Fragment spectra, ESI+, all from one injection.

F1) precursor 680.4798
301.1408 = 22;
523.4742 = 16;
553.3330 = 16 C33H48NO4P+•;
607.3914 = 100 C38H56O4P+ loss of C4H11N;
608.3917 = 84;
663.4562 = 21 C42H64O4P+ loss of NH3
Best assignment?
Likely Tris(2,4-di-tert-butylphenyl)phosphate, CC(C)(C)c1ccc(OP(=O)(Oc2ccc(C(C)(C)C)cc2C(C)(C)C)Oc2ccc(C(C)(C)C)cc2C(C)(C)C)c(C(C)(C)C)c1 (C42H63O4P, [M+NH4]+).
Chance of each structure for C42H63O4P [M+NH4]+: Tris(2,4-di-tert-butylphenyl)phosphate, CC(C)(C)c1ccc(OP(=O)(Oc2ccc(C(C)(C)C)cc2C(C)(C)C)Oc2ccc(C(C)(C)C)cc2C(C)(C)C)c(C(C)(C)C)c1 82%; not listed 18%

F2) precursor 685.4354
495.2663 = 27 C30H40O4P+ loss of C12H23Na;
496.2697 = 2;
551.3302 = 82 C34H48O4P+ loss of C8H15Na;
607.3917 = 49;
608.3973 = 10;
663.4511 = 9;
685.4364 = 100 precursor
What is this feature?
Likely Tris(2,4-di-tert-butylphenyl)phosphate, CC(C)(C)c1ccc(OP(=O)(Oc2ccc(C(C)(C)C)cc2C(C)(C)C)Oc2ccc(C(C)(C)C)cc2C(C)(C)C)c(C(C)(C)C)c1 or a close isomer (C42H63O4P, [M+Na]+). Class: Organic phosphoric acids and derivatives.
Chance of each structure for C42H63O4P [M+Na]+: Tris(2,4-di-tert-butylphenyl)phosphate, CC(C)(C)c1ccc(OP(=O)(Oc2ccc(C(C)(C)C)cc2C(C)(C)C)Oc2ccc(C(C)(C)C)cc2C(C)(C)C)c(C(C)(C)C)c1 37%; not listed 63%

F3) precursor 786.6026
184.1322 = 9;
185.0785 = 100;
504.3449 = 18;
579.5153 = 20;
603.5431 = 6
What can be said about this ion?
Tentative composition C44H85NO8P+.

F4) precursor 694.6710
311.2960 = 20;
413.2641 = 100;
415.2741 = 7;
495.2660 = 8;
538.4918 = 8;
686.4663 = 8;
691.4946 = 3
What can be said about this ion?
Tentative composition C44H88NO4+. Much of the strong signal is not assigned to this ion.

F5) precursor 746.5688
605.5483 = 100 C39H73O4+ loss of C2H8NO4P
Which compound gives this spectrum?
Ion formula C41H81NO8P+; adduct and structure open. Class: Glycerophospholipids.

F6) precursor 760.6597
184.0742 = 100 C5H15NO4P+;
184.1092 = 6 C6H19NO3P+;
185.0767 = 4
What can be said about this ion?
Tentative composition C44H91NO6P+.

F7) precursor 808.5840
603.5336 = 47;
625.5182 = 100;
626.5352 = 8;
749.5048 = 23;
750.5045 = 8 C40H74NNaO8P+ loss of C4H10
Which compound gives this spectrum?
Ion C44H84NNaO8P+, likely [M+Na]+ of C44H84NO8P; structure open. Class: Glycerophospholipids.

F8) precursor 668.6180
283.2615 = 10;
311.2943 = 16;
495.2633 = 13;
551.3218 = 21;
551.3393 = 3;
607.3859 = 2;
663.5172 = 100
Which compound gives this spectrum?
Tentative composition C41H82NO5+. Much of the strong signal is not assigned to this ion.

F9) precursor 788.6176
184.0739 = 100 C5H15NO4P+;
185.0746 = 6
Best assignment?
Ion C44H87NO8P+, likely [M+H]+ of C44H86NO8P; structure open. Class: Glycerophospholipids.

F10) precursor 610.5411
299.2562 = 10;
346.3312 = 19 C20H44NO3+;
570.5438 = 8;
570.5601 = 5;
610.5413 = 100 precursor
Which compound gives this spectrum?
Tentative composition C37H72NO5+.

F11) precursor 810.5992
184.0733 = 4;
605.5493 = 50 C39H73O4+;
606.5589 = 2;
627.5325 = 100 C41H71O4+ loss of C5H14NO4P;
628.5389 = 25 C41H72O4+•;
751.5195 = 5;
751.5346 = 5;
752.5258 = 4 C42H75NO8P+ loss of C4H10;
810.5961 = 11 precursor
Annotation?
Tentative composition C46H85NO8P+. Class: Glycerophospholipids.

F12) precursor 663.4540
495.2637 = 72 C30H40O4P+ loss of C12H24;
496.2751 = 5;
551.3289 = 100 C34H48O4P+ loss of C8H16;
552.3351 = 2;
553.3314 = 2;
607.3912 = 79 C38H56O4P+ loss of C4H8;
607.4128 = 3;
663.4543 = 5 precursor
Annotation?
Likely Tris(2,4-di-tert-butylphenyl)phosphate, CC(C)(C)c1ccc(OP(=O)(Oc2ccc(C(C)(C)C)cc2C(C)(C)C)Oc2ccc(C(C)(C)C)cc2C(C)(C)C)c(C(C)(C)C)c1 (C42H63O4P, [M+H]+). Class: Organic phosphoric acids and derivatives.
Chance of each structure for C42H63O4P [M+H]+: Tris(2,4-di-tert-butylphenyl)phosphate, CC(C)(C)c1ccc(OP(=O)(Oc2ccc(C(C)(C)C)cc2C(C)(C)C)Oc2ccc(C(C)(C)C)cc2C(C)(C)C)c(C(C)(C)C)c1 78%; tris(3,5-ditert-butylphenyl) phosphate, CC(C)(C)c1cc(OP(=O)(Oc2cc(C(C)(C)C)cc(C(C)(C)C)c2)Oc2cc(C(C)(C)C)cc(C(C)(C)C)c2)cc(C(C)(C)C)c1 4%; not listed 18%

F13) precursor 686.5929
385.2945 = 100 C22H41O5+;
395.3189 = 4;
413.3238 = 67 C24H45O5+;
414.2681 = 18;
651.5576 = 71 C40H75O6+ loss of H2O + NH3;
675.5687 = 62;
675.5927 = 2
Identity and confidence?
Tentative composition C40H80NO7+.

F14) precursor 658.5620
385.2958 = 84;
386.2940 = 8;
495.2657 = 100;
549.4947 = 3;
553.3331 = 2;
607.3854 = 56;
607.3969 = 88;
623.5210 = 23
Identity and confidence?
Tentative composition C38H76NO7+. Much of the strong signal is not assigned to this ion.

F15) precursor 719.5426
184.0735 = 2;
441.3193 = 21;
551.4998 = 100 C33H68NaO4+ loss of C8H8O4;
719.5409 = 70 precursor
Best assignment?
Tentative composition C41H76NaO8+.
Chance of each structure for C41H76O8 [M+Na]+: 2,3-diacetyloxypropyl 12-hexadecanoyloxyoctadecanoate, CCCCCCCCCCCCCCCC(=O)OC(CCCCCC)CCCCCCCCCCC(=O)OCC(COC(C)=O)OC(C)=O 10%; not listed 90%
